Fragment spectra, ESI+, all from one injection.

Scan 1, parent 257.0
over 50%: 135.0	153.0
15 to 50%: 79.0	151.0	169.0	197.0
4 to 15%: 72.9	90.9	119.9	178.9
Likely inorganic or metal-containing ion. (p = 0.80). Eluted at 96 s.

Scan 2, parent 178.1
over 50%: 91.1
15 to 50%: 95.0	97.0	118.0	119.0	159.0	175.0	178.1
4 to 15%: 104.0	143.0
Tentative composition C11H16NO+. Eluted at 99 s.

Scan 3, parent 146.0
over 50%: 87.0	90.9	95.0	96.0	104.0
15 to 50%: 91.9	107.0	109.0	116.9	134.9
Likely inorganic or metal-containing ion. This scan alone may not settle the call. (p = 0.61). Eluted at 111 s.

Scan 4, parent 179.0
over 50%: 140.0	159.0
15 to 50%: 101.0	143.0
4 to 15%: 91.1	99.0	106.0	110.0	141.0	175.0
Tentative composition C4H12NaO2S2+. This ion alone may not settle the call. Eluted at 113 s.

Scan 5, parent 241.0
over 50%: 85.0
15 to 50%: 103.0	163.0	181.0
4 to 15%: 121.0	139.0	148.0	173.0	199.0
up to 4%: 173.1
Likely inorganic or metal-containing ion. (p = 0.80). Eluted at 115 s.

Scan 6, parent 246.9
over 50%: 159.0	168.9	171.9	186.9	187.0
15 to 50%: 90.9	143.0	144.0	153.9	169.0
Likely inorganic or metal-containing ion. This scan alone may not settle the call. (p = 0.66). Eluted at 122 s.

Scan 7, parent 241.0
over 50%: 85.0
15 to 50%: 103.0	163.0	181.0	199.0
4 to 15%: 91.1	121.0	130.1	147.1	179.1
Likely inorganic or metal-containing ion. (p = 0.80). Eluted at 158 s.

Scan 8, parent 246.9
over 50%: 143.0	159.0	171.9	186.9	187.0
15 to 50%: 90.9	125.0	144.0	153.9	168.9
Likely inorganic or metal-containing ion. This scan alone may not settle the call. (p = 0.76). Eluted at 160 s.

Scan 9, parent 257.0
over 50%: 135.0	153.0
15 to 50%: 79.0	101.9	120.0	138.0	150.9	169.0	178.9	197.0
Likely inorganic or metal-containing ion. This scan alone may not settle the call. (p = 0.77). Eluted at 163 s.

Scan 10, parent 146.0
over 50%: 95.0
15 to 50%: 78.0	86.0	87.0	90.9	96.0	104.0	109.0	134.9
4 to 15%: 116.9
Likely inorganic or metal-containing ion. This scan alone may not settle the call. (p = 0.70). Eluted at 171 s.

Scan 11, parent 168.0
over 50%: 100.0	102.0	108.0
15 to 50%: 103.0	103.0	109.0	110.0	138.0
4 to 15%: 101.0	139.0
Likely magnesium adduct ion: MgC5H8N2OS+. (p = 0.67). Eluted at 174 s.

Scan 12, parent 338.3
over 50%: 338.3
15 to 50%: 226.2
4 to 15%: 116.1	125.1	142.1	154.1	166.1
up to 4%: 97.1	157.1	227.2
Tentative composition C19H36N3O2+. (p = 0.58). Eluted at 184 s.

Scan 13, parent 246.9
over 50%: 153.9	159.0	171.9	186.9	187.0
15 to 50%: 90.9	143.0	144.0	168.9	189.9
Likely inorganic or metal-containing ion. This scan alone may not settle the call. (p = 0.57). Eluted at 188 s.

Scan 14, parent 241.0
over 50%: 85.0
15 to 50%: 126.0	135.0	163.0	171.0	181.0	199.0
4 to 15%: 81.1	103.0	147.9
Likely inorganic or metal-containing ion. This scan alone may not settle the call. (p = 0.65). Eluted at 190 s.

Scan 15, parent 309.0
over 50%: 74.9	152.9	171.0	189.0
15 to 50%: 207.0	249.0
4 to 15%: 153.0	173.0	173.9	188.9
Likely inorganic or metal-containing ion. (p = 0.80). Eluted at 191 s.

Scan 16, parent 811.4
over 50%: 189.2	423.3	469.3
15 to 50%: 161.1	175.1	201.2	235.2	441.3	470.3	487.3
Tentative composition C42H67O15+. (p = 0.59). Eluted at 196 s.

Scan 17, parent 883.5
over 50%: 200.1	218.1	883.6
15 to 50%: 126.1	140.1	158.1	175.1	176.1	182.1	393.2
Tentative composition C46H79N2O14+. (p = 0.69). Eluted at 201 s.

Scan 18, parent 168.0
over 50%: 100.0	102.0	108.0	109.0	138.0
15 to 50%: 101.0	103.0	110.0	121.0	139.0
Likely magnesium adduct ion: MgC5H8N2OS+. (p = 0.67). Eluted at 203 s.

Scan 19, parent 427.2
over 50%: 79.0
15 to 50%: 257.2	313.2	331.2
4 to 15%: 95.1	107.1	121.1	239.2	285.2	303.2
Tentative composition C25H31O6+. This scan alone may not settle the call. Eluted at 205 s.

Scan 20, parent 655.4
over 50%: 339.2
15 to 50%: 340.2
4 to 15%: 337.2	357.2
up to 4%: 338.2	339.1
Tentative composition C40H56NaO6+. (p = 0.86). Eluted at 210 s.

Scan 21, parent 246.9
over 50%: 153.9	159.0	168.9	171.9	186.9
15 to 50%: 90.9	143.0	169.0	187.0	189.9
Likely inorganic or metal-containing ion. This scan alone may not settle the call. (p = 0.77). Eluted at 211 s.

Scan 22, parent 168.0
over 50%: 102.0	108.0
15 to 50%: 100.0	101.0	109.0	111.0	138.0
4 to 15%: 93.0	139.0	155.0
Likely magnesium adduct ion: MgC5H8N2OS+. (p = 0.67). Eluted at 224 s.

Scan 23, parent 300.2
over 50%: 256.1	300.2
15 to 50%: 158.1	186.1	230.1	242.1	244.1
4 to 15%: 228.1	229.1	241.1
Tentative composition C18H22NO3+. (p = 0.67). Eluted at 228 s.
Candidates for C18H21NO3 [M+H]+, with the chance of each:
- 3-acetyl-6-(2-ethoxyphenyl)-1-propylpyridin-2-one, CCCn1c(-c2ccccc2OCC)ccc(C(C)=O)c1=O, p=8%
- 3-acetyl-1-ethyl-6-(2-propoxyphenyl)pyridin-2-one, CCCOc1ccccc1-c1ccc(C(C)=O)c(=O)n1CC, p=3%
- not listed, p=89%

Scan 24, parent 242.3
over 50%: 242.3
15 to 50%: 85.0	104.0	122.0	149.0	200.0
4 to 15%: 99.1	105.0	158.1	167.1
Tentative composition C16H36N+. Eluted at 231 s.

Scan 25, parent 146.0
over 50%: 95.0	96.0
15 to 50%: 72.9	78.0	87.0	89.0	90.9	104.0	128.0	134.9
Likely inorganic or metal-containing ion. This scan alone may not settle the call. (p = 0.77). Eluted at 232 s.

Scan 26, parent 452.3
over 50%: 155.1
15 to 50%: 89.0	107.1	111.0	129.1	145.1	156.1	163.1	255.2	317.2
Tentative composition C22H46NO8+. (p = 0.58). Eluted at 239 s.

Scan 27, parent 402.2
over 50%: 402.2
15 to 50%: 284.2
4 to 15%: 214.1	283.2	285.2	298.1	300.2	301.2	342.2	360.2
Tentative composition C22H28NO6+. This scan alone may not settle the call. (p = 0.73). Eluted at 242 s.
Candidates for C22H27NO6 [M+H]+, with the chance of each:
- CCC(C)C=C(C)C=Cc1cc2c(cn1)C(=O)C(C)(OC(C)=O)C2(O)C(=O)OC, p=16%
- not listed, p=84%

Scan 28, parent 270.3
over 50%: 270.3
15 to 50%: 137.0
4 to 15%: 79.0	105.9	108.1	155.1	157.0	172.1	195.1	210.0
Tentative composition C18H40N+. Eluted at 250 s.

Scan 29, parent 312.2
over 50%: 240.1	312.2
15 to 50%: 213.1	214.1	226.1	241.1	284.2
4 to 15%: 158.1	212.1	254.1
Likely formula C19H21NO3 ([M+H]+, ion C19H22NO3+). (p = 0.73). Eluted at 251 s.

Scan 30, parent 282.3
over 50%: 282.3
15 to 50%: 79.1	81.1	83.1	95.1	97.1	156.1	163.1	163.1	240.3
Likely formula C18H35NO ([M+H]+, ion C18H36NO+). Eluted at 277 s.

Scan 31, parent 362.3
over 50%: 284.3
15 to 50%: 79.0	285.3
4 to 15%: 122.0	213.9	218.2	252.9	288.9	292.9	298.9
Tentative composition C23H40NO2+. This scan alone may not settle the call. Eluted at 296 s.

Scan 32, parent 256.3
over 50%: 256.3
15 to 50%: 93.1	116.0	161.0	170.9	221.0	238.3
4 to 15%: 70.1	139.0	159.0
Tentative composition C16H34NO+. This scan alone may not settle the call. Eluted at 301 s.

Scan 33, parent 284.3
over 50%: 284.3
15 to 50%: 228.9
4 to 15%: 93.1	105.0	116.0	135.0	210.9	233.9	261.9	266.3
Tentative composition C18H38NO+. Eluted at 317 s.

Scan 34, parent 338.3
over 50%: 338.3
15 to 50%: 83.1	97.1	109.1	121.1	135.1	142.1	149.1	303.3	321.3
Likely the lipid FA 22:1 amide (C22H43NO, [M+H]+). (p = 0.75). Eluted at 319 s.

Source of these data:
Mass spectrometer: Maxis II HD Bruker q-TOF
Run type: standard
Project: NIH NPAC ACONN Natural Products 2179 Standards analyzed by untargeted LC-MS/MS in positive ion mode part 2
